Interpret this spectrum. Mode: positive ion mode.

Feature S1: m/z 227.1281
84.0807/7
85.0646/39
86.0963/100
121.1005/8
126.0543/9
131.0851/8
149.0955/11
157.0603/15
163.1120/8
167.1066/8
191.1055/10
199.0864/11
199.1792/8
Fragments with one fitting formula: 163.1120 C11H15O+, 121.1005 C9H13+, 86.0963 C5H12N+, 85.0646 C5H9O+, 84.0807 C5H10N+. No confident formula. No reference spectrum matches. It comes off at 153 s.

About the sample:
Organism or sample type: Rattus
MS platform: Q Exactive
Preparation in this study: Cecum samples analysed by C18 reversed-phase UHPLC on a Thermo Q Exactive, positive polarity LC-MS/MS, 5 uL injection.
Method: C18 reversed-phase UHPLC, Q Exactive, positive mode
Material: cecum
Project: SEED - Rat Cecum
Keywords: SEED, CMI, rat, cecum
MassIVE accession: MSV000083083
